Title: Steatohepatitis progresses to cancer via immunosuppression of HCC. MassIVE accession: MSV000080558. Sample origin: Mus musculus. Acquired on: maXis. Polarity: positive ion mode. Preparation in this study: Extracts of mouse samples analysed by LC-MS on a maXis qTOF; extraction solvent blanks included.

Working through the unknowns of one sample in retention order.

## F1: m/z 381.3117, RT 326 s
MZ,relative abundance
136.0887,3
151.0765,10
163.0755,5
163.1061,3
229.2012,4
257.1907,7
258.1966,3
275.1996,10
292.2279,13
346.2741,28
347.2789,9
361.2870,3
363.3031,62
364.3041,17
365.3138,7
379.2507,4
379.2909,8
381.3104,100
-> Ion formula probably C22H41N2O3+. A better scan would help confirm this.

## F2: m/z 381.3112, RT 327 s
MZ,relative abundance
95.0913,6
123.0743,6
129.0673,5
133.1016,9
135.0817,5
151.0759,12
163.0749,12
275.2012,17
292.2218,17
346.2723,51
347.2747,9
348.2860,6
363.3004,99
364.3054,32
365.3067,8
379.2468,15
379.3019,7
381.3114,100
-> Ion formula probably C22H41N2O3+. A better scan would help confirm this.
Assigned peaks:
133.1016 C10H13+
151.0759 C9H11O2+
163.0749 C10H11O2+
346.2723 C22H36NO2+ (H2O + NH3 lost)
363.3004 C22H39N2O2+ (H2O lost)
381.3114 C22H41N2O3+ precursor

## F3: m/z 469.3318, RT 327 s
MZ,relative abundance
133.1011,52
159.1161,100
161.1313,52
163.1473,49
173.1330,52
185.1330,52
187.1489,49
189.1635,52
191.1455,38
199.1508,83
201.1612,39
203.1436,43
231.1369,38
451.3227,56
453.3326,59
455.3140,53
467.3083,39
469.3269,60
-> Fragments with one fitting formula: 173.1330 C13H17+, 163.1473 C12H19+, 159.1161 C12H15+, 133.1011 C10H13+.

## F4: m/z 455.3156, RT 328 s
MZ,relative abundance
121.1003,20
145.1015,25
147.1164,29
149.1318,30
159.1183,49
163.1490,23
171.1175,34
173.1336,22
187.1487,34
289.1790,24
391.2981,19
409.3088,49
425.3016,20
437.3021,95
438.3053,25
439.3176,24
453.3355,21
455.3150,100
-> Ion formula probably C29H43O4+. A better scan would help confirm this.

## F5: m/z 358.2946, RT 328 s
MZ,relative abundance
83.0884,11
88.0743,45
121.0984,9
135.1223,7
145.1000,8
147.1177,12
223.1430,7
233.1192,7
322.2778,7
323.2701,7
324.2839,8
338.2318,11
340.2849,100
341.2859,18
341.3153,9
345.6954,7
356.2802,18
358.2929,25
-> Ion formula probably C20H40NO4+.

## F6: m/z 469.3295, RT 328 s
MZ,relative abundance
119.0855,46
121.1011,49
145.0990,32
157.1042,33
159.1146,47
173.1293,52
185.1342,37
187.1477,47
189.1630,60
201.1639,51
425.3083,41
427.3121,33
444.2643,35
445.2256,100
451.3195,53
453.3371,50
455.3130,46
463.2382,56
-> Ion formula probably C30H45O4+.

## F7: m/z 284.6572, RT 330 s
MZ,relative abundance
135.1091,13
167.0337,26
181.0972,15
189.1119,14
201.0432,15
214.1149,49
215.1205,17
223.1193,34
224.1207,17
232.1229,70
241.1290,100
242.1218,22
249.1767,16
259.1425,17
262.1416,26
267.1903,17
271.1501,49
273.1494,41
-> No annotation.

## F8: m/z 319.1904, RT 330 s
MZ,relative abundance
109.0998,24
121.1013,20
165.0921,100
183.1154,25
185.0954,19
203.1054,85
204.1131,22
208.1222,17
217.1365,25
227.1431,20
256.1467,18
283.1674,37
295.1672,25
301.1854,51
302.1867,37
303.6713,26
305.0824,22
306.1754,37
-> Ion formula C19H27O4+; adduct and structure open.

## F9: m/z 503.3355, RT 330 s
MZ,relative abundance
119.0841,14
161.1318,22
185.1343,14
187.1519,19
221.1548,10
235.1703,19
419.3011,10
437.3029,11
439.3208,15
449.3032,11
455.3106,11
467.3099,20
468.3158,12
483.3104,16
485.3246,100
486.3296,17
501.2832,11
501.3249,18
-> Ion formula C30H47O6+; adduct and structure open. A better scan would help confirm this.

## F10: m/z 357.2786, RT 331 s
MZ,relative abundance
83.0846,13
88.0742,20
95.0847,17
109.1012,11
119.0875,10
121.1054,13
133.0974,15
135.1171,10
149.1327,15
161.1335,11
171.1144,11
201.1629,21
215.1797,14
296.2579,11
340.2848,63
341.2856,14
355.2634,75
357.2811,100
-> Fragments with one fitting formula: 149.1327 C11H17+, 135.1171 C10H15+, 133.0974 C5H13N2O2+, 109.1012 C8H13+, 95.0847 C7H11+.

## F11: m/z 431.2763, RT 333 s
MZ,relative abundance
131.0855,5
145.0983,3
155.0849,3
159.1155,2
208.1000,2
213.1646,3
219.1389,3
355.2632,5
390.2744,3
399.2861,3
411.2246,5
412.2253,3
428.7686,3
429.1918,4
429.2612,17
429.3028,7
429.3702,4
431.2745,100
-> Ion formula probably C24H40NaO5+.

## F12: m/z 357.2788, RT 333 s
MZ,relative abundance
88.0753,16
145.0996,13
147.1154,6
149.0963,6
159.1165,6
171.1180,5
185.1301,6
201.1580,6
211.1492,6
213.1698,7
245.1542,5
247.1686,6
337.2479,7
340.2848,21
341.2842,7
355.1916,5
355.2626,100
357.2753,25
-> Ion formula probably C24H37O2+.

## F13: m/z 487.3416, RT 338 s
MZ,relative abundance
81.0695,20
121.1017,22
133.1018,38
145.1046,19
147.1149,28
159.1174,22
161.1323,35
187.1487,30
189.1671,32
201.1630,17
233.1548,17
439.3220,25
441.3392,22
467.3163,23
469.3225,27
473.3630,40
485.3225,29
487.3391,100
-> Ion formula C30H47O5+; adduct and structure open.

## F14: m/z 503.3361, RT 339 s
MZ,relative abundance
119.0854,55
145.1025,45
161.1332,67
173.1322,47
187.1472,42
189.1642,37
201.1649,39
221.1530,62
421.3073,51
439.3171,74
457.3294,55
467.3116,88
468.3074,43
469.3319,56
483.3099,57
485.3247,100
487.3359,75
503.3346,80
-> C30H47O6+; most likely C30H46O6 as [M+H]+. No structure assigned.

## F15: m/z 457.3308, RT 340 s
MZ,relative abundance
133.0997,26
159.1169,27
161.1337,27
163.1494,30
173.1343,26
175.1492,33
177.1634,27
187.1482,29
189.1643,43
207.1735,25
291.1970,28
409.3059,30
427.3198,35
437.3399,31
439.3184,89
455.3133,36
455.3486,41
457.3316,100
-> C29H45O4+; most likely C29H44O4 as [M+H]+. No structure assigned.
Chance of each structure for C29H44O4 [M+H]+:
30-Norhederagenin, C=C1CCC2(C(=O)O)CCC3(C)C(=CCC4C5(C)CCC(O)C(C)(CO)C5CCC43C)C2C1 (22%)
something else (78%)
Assigned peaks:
159.1169 C12H15+
177.1634 C13H21+
187.1482 C14H19+
189.1643 C14H21+
207.1735 C14H23O+
427.3198 C28H43O3+ (CH2O lost)
439.3184 C29H43O3+ (H2O lost)
457.3316 C29H45O4+ precursor

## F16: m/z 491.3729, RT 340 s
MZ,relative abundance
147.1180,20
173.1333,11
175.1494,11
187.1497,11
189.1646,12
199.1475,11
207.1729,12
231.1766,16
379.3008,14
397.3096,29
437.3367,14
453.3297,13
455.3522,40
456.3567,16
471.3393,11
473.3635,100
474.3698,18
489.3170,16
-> Ion formula C30H51O5+; adduct and structure open. A better scan would help confirm this.
Chance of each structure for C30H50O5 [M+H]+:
A1-Barrigenol, CC1(C)CC(O)C2(CO)C(C1)C1=CCC3C4(C)CCC(O)C(C)(C)C4CCC3(C)C1(C)C(O)C2O (8%)
rubiarbonol F, CC(C)C1CC(O)C2C1(CO)CCC1(C)C3C(=CCC21C)C1(C)CC(O)C(O)C(C)(C)C1CC3O (4%)
something else (88%)
Assigned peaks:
173.1333 C13H17+
189.1646 C14H21+
199.1475 C15H19+
379.3008 C27H39O+
397.3096 C27H41O2+ (C3H10O3 lost)
455.3522 C30H47O3+ (2 H2O lost)
473.3635 C30H49O4+ (H2O lost)

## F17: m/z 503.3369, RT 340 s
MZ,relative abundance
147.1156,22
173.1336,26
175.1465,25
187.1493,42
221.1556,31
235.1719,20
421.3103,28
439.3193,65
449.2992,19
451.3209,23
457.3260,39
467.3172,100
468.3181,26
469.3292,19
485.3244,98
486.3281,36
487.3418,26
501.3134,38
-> Ion formula C30H47O6+; adduct and structure open. A better scan would help confirm this.

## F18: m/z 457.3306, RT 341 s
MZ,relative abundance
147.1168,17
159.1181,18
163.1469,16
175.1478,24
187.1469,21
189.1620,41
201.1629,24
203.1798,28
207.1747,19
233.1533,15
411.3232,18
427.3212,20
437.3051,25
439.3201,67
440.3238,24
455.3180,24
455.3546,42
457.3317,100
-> C29H45O4+; most likely C29H44O4 as [M+H]+. No structure assigned.
Chance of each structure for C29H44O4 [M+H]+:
30-Norhederagenin, C=C1CCC2(C(=O)O)CCC3(C)C(=CCC4C5(C)CCC(O)C(C)(CO)C5CCC43C)C2C1 (22%)
something else (78%)
Assigned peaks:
147.1168 C11H15+
175.1478 C13H19+
201.1629 C15H21+
203.1798 C15H23+
207.1747 C14H23O+
233.1533 C15H21O2+
427.3212 C28H43O3+ (CH2O lost)
439.3201 C29H43O3+ (H2O lost)
457.3317 C29H45O4+ precursor

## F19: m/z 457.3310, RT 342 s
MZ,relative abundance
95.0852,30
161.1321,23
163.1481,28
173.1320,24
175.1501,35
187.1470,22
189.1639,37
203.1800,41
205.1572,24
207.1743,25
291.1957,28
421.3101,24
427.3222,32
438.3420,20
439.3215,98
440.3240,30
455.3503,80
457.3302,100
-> C29H45O4+; most likely C29H44O4 as [M+H]+. No structure assigned.
Assigned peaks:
95.0852 C7H11+
161.1321 C12H17+
163.1481 C12H19+
173.1320 C13H17+
189.1639 C14H21+
203.1800 C15H23+
207.1743 C14H23O+
291.1957 C18H27O3+
421.3101 C29H41O2+ (2 H2O lost)
427.3222 C28H43O3+ (CH2O lost)
439.3215 C29H43O3+ (H2O lost)
457.3302 C29H45O4+ precursor

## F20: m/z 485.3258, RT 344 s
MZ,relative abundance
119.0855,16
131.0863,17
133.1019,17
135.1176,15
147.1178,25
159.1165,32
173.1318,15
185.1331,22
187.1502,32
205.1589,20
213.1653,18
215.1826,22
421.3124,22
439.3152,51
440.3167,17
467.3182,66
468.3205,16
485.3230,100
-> Ion formula C30H45O5+; adduct and structure open. A better scan would help confirm this.

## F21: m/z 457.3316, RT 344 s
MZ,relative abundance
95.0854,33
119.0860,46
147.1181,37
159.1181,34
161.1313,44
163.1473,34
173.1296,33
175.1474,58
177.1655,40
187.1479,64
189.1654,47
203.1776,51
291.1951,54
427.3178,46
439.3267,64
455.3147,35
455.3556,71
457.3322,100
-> Ion formula probably C29H45O4+. A better scan would help confirm this.

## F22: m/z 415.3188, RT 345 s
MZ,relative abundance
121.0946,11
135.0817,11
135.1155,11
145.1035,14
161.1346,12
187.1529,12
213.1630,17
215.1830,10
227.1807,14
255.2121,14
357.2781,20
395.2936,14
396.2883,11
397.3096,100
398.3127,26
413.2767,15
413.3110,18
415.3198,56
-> Ion formula probably C27H43O3+.

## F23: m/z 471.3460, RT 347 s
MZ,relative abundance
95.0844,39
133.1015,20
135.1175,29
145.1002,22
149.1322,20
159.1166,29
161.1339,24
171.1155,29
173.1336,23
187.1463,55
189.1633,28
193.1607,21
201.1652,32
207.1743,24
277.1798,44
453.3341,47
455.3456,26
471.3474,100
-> Ion formula C30H47O4+; adduct and structure open. A better scan would help confirm this.

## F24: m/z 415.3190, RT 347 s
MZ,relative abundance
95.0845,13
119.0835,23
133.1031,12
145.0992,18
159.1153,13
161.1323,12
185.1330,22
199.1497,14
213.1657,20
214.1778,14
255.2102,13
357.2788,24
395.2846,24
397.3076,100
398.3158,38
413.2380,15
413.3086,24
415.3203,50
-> Ion formula probably C27H43O3+.

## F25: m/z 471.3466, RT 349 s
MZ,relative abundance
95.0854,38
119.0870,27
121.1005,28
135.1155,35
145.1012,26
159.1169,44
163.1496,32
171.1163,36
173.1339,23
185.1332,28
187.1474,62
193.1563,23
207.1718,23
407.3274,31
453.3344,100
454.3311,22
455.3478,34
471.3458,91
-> Ion formula C30H47O4+; adduct and structure open. A better scan would help confirm this.
